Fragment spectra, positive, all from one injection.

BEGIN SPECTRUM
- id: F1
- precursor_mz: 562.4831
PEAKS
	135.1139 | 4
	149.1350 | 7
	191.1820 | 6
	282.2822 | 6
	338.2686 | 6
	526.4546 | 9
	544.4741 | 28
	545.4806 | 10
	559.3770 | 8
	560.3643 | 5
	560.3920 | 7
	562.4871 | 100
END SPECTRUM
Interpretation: Tentative composition C35H64NO4+. RT = 8.5 min

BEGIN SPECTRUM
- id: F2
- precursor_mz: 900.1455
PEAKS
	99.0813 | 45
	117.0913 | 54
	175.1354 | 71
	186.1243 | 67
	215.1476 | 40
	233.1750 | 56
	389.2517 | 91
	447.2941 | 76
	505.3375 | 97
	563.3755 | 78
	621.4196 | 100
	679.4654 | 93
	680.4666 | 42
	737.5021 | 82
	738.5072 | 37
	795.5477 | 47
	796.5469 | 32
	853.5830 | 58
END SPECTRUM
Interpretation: Low-mass fragments fit 117.0913 C6H13O2+, 99.0813 C6H11O+. RT = 11.1 min

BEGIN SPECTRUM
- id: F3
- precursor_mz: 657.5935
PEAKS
	105.0717 | 11
	131.0868 | 5
	355.2996 | 6 <C25H39O+>
	358.3122 | 100 <C24H40NO+>
	359.3152 | 31
	360.3186 | 3
	375.3387 | 22 <C24H43N2O+>
	376.3423 | 4
	384.3276 | 68 <C26H42NO+>
	385.3308 | 20
	401.3533 | 27 <C26H45N2O+>
	402.3610 | 5
	639.5841 | 19 <C42H75N2O2+ (H2O lost)>
	640.5892 | 7
END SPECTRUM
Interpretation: Tentative composition C42H77N2O3+. RT = 10.6 min

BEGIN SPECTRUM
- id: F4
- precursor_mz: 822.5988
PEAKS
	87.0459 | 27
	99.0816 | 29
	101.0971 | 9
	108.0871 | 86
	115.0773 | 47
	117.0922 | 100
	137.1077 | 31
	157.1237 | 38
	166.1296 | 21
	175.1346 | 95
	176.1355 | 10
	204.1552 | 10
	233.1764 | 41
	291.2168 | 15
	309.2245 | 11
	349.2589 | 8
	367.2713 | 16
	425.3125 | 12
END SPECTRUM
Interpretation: Low-mass fragments fit 137.1077 C8H13N2+, 101.0971 C6H13O+. RT = 10.6 min

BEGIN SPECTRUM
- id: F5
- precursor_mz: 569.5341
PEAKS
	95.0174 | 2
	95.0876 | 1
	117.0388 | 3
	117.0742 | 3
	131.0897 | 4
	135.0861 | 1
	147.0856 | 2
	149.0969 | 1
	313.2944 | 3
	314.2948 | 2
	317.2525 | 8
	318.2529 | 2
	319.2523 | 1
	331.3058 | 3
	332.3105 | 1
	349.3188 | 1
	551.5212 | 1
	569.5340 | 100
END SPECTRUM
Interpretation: Low-mass fragments fit 149.0969 C10H13O+. Formula candidates: C36H73O2S+ (score 0.12, explains 42%). RT = 8.9 min

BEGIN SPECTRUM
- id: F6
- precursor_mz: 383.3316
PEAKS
	95.0863 | 6 <C7H11+>
	121.0658 | 100 <C8H9O+>
	122.0697 | 13
	123.1182 | 8
	133.0642 | 5 <C9H9O+>
	135.0791 | 5
	135.1165 | 4
	147.0807 | 11 <C10H11O+>
	159.0837 | 4
	161.0975 | 8
	173.0996 | 5
	175.1146 | 9
	383.3342 | 4 <C27H43O+ (precursor)>
END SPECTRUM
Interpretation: Tentative composition C27H43O+. This spectrum alone may not be enough to confirm it. RT = 10.4 min

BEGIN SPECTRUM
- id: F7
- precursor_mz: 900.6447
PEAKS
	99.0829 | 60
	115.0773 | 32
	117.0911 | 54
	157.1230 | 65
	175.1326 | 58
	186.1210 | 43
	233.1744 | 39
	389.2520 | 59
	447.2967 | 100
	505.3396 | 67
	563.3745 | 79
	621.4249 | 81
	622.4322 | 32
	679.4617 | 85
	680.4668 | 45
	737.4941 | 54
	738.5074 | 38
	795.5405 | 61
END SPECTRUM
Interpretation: Low-mass fragments fit 157.1230 C9H17O2+. RT = 11.1 min

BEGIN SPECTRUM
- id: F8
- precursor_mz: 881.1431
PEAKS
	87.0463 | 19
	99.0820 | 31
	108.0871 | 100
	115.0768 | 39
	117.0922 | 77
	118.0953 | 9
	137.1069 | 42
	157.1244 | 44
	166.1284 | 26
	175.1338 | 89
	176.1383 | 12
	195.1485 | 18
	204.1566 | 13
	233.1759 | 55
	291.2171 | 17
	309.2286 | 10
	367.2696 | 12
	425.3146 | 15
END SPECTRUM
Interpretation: Low-mass fragments fit 137.1069 C8H13N2+. RT = 11.0 min

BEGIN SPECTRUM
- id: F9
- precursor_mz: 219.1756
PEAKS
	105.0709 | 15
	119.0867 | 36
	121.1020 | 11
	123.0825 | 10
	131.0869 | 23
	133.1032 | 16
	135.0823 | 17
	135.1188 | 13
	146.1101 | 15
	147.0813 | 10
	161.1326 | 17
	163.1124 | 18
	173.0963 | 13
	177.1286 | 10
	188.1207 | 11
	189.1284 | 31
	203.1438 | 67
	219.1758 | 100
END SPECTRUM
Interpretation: The ion is C15H23O+. RT = 7.3 min

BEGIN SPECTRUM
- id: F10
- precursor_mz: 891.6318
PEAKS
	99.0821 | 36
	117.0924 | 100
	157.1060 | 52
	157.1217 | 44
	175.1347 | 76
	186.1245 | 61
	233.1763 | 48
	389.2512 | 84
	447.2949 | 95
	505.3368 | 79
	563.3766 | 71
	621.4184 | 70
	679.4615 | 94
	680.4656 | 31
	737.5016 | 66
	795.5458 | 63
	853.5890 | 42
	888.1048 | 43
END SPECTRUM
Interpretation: Not annotated. RT = 11.0 min

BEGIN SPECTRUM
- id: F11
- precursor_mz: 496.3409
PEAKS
	86.0994 | 4
	104.1086 | 15
	105.1125 | 4
	125.0037 | 3
	184.0746 | 100 <C12H10NO+>
	185.0781 | 7
	478.3336 | 5
	496.3457 | 18
END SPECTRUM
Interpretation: Tentative composition C24H51NO7P+. Likely class: Glycerophospholipids. This ion alone may not settle the call. RT = 7.0 min

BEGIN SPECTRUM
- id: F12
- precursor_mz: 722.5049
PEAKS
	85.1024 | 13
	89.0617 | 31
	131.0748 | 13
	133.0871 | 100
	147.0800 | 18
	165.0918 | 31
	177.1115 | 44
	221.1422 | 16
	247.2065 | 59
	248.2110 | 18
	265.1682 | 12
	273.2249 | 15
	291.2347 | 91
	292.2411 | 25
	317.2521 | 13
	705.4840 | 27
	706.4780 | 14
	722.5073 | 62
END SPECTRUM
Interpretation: Tentative composition C37H72NO12+. This spectrum alone may not be enough to confirm it. RT = 7.6 min

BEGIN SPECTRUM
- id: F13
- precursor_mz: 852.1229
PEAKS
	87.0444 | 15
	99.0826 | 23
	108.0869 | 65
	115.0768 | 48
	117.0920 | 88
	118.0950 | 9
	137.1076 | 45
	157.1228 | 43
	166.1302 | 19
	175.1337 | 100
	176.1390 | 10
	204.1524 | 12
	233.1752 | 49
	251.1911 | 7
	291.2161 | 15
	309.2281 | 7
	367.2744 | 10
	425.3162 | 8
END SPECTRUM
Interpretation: Low-mass fragments fit 157.1228 C9H17O2+, 137.1076 C8H13N2+, 117.0920 C6H13O2+, 87.0444 C4H7O2+. RT = 10.7 min

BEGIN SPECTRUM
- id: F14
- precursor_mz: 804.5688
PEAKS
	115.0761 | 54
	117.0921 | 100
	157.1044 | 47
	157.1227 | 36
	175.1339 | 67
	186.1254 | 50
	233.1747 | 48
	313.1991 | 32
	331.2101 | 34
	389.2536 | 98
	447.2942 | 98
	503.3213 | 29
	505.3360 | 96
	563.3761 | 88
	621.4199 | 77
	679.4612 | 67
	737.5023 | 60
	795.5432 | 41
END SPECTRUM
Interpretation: Low-mass fragments fit 157.1227 C9H17O2+, 115.0761 C6H11O2+. RT = 10.4 min

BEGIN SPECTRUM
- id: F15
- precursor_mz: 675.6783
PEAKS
	109.1031 | 4
	135.1189 | 4
	142.1244 | 3
	149.1342 | 5
	156.1403 | 4
	170.1556 | 4
	184.1709 | 3
	254.2503 | 3
	303.3055 | 11 <C22H39+>
	321.3177 | 26
	322.3187 | 5
	338.3434 | 100 <C22H44NO+>
	339.3470 | 24
	340.3501 | 4
	381.3828 | 8 <C24H49N2O+>
	397.3826 | 9
	575.5021 | 4
	661.6263 | 12
END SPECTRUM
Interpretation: A weak lead: FA 22:1 amide, C22H43NO, [2M+H]+. This ion alone may not settle the call. RT = 9.7 min

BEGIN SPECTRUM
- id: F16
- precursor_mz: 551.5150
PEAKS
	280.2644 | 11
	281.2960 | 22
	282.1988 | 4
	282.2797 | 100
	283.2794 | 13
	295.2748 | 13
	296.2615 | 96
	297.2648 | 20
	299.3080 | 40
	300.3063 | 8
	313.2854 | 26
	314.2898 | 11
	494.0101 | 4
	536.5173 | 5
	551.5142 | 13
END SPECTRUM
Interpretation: Tentative composition C34H67N2O3+. RT = 10.0 min

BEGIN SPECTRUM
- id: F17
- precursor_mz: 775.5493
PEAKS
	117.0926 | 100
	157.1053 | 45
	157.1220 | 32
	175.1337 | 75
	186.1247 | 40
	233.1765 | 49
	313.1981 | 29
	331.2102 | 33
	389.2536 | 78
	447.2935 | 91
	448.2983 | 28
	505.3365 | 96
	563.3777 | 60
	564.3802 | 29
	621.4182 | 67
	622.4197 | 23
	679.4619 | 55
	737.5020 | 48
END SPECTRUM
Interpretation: Unknown. RT = 10.1 min

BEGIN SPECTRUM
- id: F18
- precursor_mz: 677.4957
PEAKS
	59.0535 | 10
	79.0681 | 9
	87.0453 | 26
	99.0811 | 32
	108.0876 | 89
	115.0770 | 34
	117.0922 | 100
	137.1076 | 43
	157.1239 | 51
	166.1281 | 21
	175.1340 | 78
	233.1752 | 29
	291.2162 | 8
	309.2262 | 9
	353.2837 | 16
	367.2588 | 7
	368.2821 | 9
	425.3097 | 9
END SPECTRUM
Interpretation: Low-mass fragments fit 137.1076 C8H13N2+, 99.0811 C6H11O+. RT = 9.5 min

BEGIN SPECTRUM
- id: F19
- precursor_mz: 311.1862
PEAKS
	105.0352 | 3
	111.0424 | 9
	149.0603 | 3
	153.0560 | 18
	177.0911 | 3
	181.0519 | 3
	181.1235 | 5 <C11H17O2+>
	191.1081 | 11
	209.1180 | 100 <C12H17O3+>
	210.1200 | 10
	237.1130 | 23 <C13H17O4+ (C4H10O lost)>
END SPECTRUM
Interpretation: Tentative composition C17H27O5+. This spectrum alone may not be enough to confirm it. RT = 5.9 min

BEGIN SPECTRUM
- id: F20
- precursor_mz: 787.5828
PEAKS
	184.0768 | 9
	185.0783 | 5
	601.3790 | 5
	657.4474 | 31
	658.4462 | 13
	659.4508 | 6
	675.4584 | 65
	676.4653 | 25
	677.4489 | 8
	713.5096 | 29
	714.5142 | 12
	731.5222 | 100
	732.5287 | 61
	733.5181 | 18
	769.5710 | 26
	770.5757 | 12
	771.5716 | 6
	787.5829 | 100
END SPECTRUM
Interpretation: Precursor loses H2O to 769.5710, C4H8 to 731.5222. RT = 8.4 min

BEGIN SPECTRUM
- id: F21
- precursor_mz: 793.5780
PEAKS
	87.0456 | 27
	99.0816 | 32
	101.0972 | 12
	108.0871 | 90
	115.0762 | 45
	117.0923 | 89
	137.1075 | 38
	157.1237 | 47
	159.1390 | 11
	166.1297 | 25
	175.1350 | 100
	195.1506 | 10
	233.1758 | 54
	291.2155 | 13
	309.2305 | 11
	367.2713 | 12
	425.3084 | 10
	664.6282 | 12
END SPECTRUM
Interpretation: Low-mass fragments fit 159.1390 C9H19O2+, 137.1075 C8H13N2+, 115.0762 C6H11O2+. RT = 10.4 min

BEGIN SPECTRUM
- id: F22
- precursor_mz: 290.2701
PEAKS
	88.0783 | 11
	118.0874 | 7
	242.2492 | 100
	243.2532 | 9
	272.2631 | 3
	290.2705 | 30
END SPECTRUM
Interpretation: Formula candidates: C16H36NO3+ (score 0.63, explains 38%). Top candidate: [M+H]+ of C16H35NO3. RT = 5.8 min

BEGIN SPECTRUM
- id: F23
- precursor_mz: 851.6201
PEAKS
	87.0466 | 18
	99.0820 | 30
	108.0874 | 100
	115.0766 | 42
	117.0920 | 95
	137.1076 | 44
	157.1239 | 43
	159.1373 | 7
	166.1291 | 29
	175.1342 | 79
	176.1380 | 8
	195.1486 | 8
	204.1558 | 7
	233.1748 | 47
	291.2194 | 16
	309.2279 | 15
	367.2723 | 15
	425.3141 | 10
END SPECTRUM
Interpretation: Low-mass fragments fit 137.1076 C8H13N2+, 117.0920 C6H13O2+. RT = 10.7 min

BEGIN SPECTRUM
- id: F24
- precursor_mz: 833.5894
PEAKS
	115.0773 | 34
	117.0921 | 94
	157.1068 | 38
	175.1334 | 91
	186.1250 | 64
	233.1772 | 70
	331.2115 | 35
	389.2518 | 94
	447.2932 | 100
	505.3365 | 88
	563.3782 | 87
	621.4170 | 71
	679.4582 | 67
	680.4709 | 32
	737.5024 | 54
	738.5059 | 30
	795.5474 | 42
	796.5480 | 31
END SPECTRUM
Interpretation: Low-mass fragments fit 117.0921 C6H13O2+. RT = 10.5 min

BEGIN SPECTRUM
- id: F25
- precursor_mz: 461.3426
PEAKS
	171.0142 | 3
	187.1147 | 4
	199.1134 | 5
	201.1655 | 4
	203.1446 | 4
	219.1747 | 27 <C15H23O+>
	220.1795 | 4
	233.1532 | 3 <C15H21O2+>
	255.1727 | 3 <C18H23O+>
	273.2256 | 4
	293.1517 | 7 <C20H21O2+>
	349.2199 | 8
	404.2711 | 7 <C28H36O2+•>
	405.2775 | 8 <C28H37O2+ (C4H8 lost)>
	406.2890 | 3 <C28H38O2+•>
	419.2964 | 5 <C29H39O2+ (C3H6 lost)>
	446.3214 | 4
	461.3423 | 100 <C32H45O2+ (precursor)>
END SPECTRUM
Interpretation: Tentative composition C32H45O2+. RT = 10.7 min.
Chance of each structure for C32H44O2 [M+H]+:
CC(C)(C)C1=CC(=CC=CC=C2C=C(C(C)(C)C)C(=O)C(C(C)(C)C)=C2)C=C(C(C)(C)C)C1=O (0.37)
something else (0.63)

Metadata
Acquired on: maXis
Run details: method: C18 RP-UHPLC, positive mode, maXis Impact; run type: blank
Study: GFOP - Food - Plate12 fruit vegetable
Accession: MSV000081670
